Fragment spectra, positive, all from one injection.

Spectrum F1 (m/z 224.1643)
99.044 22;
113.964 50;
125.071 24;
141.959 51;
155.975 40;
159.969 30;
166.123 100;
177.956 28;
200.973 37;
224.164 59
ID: Ion C13H22NO2+, likely [M+H]+ of C13H21NO2; structure open. RT = 3.6 min

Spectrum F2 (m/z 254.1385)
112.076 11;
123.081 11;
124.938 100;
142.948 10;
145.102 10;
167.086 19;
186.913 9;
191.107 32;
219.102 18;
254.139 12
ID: Ion formula probably C13H20NO4+. RT = 3.5 min

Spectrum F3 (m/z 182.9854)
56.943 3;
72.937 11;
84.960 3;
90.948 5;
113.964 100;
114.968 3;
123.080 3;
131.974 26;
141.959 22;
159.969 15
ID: Likely inorganic or metal-containing ion. RT = 3.5 min

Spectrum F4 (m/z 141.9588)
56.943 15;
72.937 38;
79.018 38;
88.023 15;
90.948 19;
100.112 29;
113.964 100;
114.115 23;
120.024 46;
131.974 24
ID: Probably not a sample metabolite as such: iron adduct ion, FeC3H4NO2+. RT = 3.7 min

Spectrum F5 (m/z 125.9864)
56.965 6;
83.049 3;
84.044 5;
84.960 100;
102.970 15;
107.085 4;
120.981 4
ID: Probably not a sample metabolite as such: calcium adduct ion, CaC3H4NO2+. RT = 3.7 min

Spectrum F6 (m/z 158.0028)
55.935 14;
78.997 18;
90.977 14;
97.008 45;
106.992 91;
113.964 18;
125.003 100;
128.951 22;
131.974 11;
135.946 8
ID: Unassigned. RT = 3.7 min

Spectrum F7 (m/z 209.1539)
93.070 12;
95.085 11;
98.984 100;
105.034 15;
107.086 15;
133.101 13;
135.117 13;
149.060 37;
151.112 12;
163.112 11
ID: The ion is C13H21O2+. Much of the strong signal is not assigned to this ion. RT = 3.5 min

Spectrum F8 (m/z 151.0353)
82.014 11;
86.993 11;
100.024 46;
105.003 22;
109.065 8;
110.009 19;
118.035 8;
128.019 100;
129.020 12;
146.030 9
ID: Probably not a sample metabolite as such: magnesium adduct ion, MgC5H7N2O2+. RT = 3.5 min

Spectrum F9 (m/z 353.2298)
80.948 5;
81.070 5 = C6H9+;
90.977 8;
109.101 5 = C8H13+;
143.107 84 = C8H15O2+;
145.101 5 = C11H13+;
147.117 4 = C11H15+;
200.164 5;
308.899 6;
353.230 100 = C18H34NaO5+ (precursor)
ID: Ion formula probably C18H34NaO5+. A better scan would help confirm this. RT = 3.9 min

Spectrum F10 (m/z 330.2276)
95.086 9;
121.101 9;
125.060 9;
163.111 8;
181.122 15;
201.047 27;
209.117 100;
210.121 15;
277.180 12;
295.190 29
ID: Ion C17H32NO5+, likely [M+NH4]+ of C17H28O5; structure open. Much of the strong signal is not assigned to this ion. RT = 3.7 min

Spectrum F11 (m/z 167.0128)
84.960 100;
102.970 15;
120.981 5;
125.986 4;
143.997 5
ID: Likely inorganic or metal-containing ion. RT = 3.5 min

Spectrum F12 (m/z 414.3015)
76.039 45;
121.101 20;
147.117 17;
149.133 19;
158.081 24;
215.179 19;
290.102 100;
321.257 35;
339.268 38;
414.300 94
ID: Fragments with one fitting formula: 158.081 C7H12NO3+, 149.133 C11H17+, 147.117 C11H15+, 121.101 C9H13+, 76.039 C2H6NO2+. RT = 3.7 min

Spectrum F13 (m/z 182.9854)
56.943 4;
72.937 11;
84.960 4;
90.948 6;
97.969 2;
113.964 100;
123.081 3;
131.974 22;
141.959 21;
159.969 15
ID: Likely inorganic or metal-containing ion. RT = 3.8 min

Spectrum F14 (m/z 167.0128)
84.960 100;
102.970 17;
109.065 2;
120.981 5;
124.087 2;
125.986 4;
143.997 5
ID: Likely inorganic or metal-containing ion. RT = 3.7 min

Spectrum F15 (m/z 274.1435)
86.096 15 = C5H12N+;
112.076 10 = C6H10NO+;
123.044 15 = C7H7O2+;
147.044 10 = C9H7O2+;
152.107 13 = C9H14NO+;
161.060 15 = C10H9O2+;
171.044 9 = C11H7O2+;
189.055 84 = C11H9O3+ (loss of C5H11N);
190.058 10;
274.144 100 = C16H20NO3+ (precursor)
ID: Tentatively O=C(C=CC=Cc1ccc(O)c(O)c1)N1CCCCC1 (C16H19NO3, [M+H]+). RT = 3.9 min.
Ranked candidates for C16H19NO3 [M+H]+: O=C(C=CC=Cc1ccc(O)c(O)c1)N1CCCCC1 0.66 | something else 0.34

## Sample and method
Source: Homo sapiens
Instrument: Q Exactive
Method: positive mode, Q Exactive
Material: stool
Clinical group: schizophrenia
Project: Schizophrenia and aging study
MassIVE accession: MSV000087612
